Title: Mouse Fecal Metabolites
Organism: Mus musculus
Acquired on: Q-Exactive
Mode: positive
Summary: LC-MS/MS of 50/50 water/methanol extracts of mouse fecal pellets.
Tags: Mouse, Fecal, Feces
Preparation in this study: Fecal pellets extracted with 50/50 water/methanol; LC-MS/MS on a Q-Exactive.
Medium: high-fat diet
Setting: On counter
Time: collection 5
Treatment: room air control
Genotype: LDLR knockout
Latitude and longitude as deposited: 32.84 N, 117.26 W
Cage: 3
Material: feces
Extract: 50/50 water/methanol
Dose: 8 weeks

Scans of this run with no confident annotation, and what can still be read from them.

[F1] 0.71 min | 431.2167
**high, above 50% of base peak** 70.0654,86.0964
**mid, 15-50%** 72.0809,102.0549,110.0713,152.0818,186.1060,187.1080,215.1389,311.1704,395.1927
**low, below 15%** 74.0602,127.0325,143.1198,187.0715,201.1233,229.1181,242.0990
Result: Low-mass fragments fit 102.0549 C4H8NO2+, 86.0964 C5H12N+, 74.0602 C3H8NO+, 72.0809 C4H10N+, 70.0654 C4H8N+.

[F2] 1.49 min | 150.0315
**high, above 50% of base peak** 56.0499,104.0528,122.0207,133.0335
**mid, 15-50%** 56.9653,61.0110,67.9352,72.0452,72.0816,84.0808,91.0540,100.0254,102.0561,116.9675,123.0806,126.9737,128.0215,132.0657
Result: Low-mass fragments fit 72.0452 C3H6NO+, 56.0499 C3H6N+.

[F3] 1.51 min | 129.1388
**high, above 50% of base peak** 84.0808 [C5H10N+],112.1121 [C7H14N+]
**mid, 15-50%** 72.0810 [C4H10N+],84.0444,87.0040,97.0076,125.9611,129.1387 [C7H17N2+ (precursor)]
**low, below 15%** 58.0656 [C3H8N+],70.0653 [C4H8N+],71.9295,74.0239,88.9526,89.9398,107.9505,113.1156,113.9637,120.0235
Result: Ion C7H17N2+, likely [M+H]+ of C7H16N2; structure open. Confidence 0.83.

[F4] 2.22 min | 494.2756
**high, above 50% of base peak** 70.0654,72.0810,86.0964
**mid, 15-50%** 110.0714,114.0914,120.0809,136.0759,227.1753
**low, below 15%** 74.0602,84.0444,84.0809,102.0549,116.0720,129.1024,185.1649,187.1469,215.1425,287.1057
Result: Low-mass fragments fit 120.0809 C8H10N+, 102.0549 C4H8NO2+, 86.0964 C5H12N+, 84.0809 C5H10N+, 84.0444 C4H6NO+, 74.0602 C3H8NO+, 72.0810 C4H10N+, 70.0654 C4H8N+.

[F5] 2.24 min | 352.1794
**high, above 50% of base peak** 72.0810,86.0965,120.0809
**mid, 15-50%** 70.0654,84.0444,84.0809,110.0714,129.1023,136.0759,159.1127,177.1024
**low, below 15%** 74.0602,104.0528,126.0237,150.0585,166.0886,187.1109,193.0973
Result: Low-mass fragments fit 136.0759 C8H10NO+, 120.0809 C8H10N+, 86.0965 C5H12N+, 84.0809 C5H10N+, 84.0444 C4H6NO+, 74.0602 C3H8NO+, 72.0810 C4H10N+, 70.0654 C4H8N+.

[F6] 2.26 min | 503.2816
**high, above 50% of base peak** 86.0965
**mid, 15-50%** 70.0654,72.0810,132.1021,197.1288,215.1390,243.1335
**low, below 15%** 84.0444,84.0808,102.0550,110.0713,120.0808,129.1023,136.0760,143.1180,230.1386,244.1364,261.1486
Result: Low-mass fragments fit 136.0760 C8H10NO+, 120.0808 C8H10N+, 102.0550 C4H8NO2+, 86.0965 C5H12N+, 84.0808 C5H10N+, 84.0444 C4H6NO+, 72.0810 C4H10N+, 70.0654 C4H8N+.

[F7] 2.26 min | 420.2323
**high, above 50% of base peak** 70.0654 [C4H8N+],72.0810 [C4H10N+],86.0965 [C5H12N+],126.0551 [C6H8NO2+],217.1546 [C10H21N2O3+]
**mid, 15-50%** 84.0444 [C4H6NO+],120.0808 [C8H10N+],136.0759 [C8H10NO+]
**low, below 15%** 74.0603 [C3H8NO+],84.0809 [C5H10N+],102.0550 [C4H8NO2+],104.0529,110.0713 [C5H8N3+],116.0706 [C5H10NO2+],127.0586,129.1023 [C6H13N2O+],215.1426 [C15H19O+],218.1579
Result: Ion formula probably C18H34N3O8+. Confidence 0.52.

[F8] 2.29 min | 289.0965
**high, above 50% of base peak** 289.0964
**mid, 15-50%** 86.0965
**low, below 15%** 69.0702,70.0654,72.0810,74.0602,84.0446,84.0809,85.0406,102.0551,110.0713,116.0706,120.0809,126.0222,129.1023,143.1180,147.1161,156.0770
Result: Ranked ion formulas (unconfirmed): C18H13N2O2+, score 0.42; C10H17N4O4S+, score 0.21. Low-mass fragments fit 147.1161 C11H15+, 120.0809 C8H10N+, 116.0706 C5H10NO2+, 102.0551 C4H8NO2+, 86.0965 C5H12N+, 85.0406 C3H5N2O+, 84.0809 C5H10N+, 84.0446 C4H6NO+, 74.0602 C3H8NO+, 72.0810 C4H10N+, 70.0654 C4H8N+, 69.0702 C5H9+.

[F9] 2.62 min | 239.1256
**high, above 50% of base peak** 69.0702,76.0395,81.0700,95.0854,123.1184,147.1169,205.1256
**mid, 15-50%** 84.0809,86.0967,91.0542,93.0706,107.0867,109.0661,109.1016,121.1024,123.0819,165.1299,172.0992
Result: Low-mass fragments fit 109.1016 C8H13+, 95.0854 C7H11+, 86.0967 C5H12N+, 84.0809 C5H10N+, 81.0700 C6H9+, 76.0395 C2H6NO2+, 69.0702 C5H9+.

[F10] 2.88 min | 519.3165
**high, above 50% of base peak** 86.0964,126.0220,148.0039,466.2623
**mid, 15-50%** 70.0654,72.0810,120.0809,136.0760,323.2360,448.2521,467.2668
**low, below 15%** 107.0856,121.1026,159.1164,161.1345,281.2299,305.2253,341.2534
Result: Low-mass fragments fit 159.1164 C12H15+, 136.0760 C8H10NO+, 120.0809 C8H10N+, 107.0856 C8H11+, 86.0964 C5H12N+, 72.0810 C4H10N+, 70.0654 C4H8N+.

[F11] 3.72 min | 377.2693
**high, above 50% of base peak** 126.0221,159.1167 [C12H15+],341.2468 [C23H33O2+]
**mid, 15-50%** 81.0700 [C6H9+],95.0853 [C7H11+],105.0699 [C8H9+],107.0854 [C8H11+],109.1023,121.1012 [C9H13+],133.1012 [C10H13+],145.1012 [C11H13+],147.1168 [C11H15+],269.1899,323.2355 [C23H31O+],332.1880,342.2504,358.2762,359.2644
Result: Ion formula probably C23H37O4+. Confidence 0.70.

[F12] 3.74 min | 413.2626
**high, above 50% of base peak** 413.2655 [C24H38NaO4+ (precursor)]
**low, below 15%** 81.0699 [C6H9+],93.0698 [C7H9+],95.0854 [C7H11+],105.0698 [C8H9+],107.0855 [C8H11+],109.1012 [C8H13+],119.0856 [C9H11+],121.1010 [C9H13+],133.1011 [C10H13+],145.1012 [C11H13+],147.1171 [C11H15+],157.1010 [C12H13+],159.1165 [C12H15+],161.1322 [C12H17+],253.1944 [C19H25+],395.2949,397.3107
Result: Ion C24H38NaO4+, likely [M+Na]+ of C24H38O4; structure open. Class: Steroids and steroid derivatives. Confidence 0.84.
Candidates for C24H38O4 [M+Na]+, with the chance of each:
  Apocholic acid, CC(CCC(=O)O)C1CCC2=C3CCC4CC(O)CCC4(C)C3CC(O)C21C: 0.18
  CC(CCC(=O)O)C1CCC2C3CC(=O)C4CC(O)CCC4(C)C3CCC12C: 0.10
  3a,7k-chenodeoxy-cholic-acid, CC(CCC(=O)O)C1CCC2C3C(=O)CC4CC(O)CCC4(C)C3CCC12C: 0.08
  3beta-Hydroxy-11-oxo-5beta-cholan-24-oic Acid, CC(CCC(=O)O)C1CCC2C3CCC4CC(O)CCC4(C)C3C(=O)CC12C: 0.03
  none of these: 0.61

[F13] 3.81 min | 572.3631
**high, above 50% of base peak** 136.0759,182.0813
**mid, 15-50%** 165.0547
**low, below 15%** 81.0700,95.0854,126.0221,147.1169,159.1189,161.1324,166.0581,173.1350,183.0849,199.1513,319.2415,337.2520,518.3289,520.3102,536.3368
Result: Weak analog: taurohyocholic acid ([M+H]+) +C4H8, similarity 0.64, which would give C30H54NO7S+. Low-mass fragments fit 161.1324 C12H17+, 147.1169 C11H15+, 95.0854 C7H11+, 81.0700 C6H9+.

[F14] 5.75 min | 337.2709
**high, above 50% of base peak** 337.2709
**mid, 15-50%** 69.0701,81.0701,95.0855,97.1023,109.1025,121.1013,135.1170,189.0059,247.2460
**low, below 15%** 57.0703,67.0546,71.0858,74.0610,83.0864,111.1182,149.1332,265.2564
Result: Low-mass fragments fit 135.1170 C10H15+, 121.1013 C9H13+, 95.0855 C7H11+, 83.0864 C6H11+, 81.0701 C6H9+, 74.0610 C3H8NO+, 71.0858 C5H11+, 69.0701 C5H9+, 67.0546 C5H7+, 57.0703 C4H9+.

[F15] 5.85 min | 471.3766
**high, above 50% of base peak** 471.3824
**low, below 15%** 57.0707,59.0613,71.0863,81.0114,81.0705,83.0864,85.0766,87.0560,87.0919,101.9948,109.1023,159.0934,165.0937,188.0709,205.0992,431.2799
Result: Low-mass fragments fit 87.0919 C4H11N2+, 87.0560 C3H7N2O+, 85.0766 C4H9N2+, 83.0864 C6H11+, 81.0705 C6H9+, 71.0863 C5H11+, 59.0613 C2H7N2+, 57.0707 C4H9+.
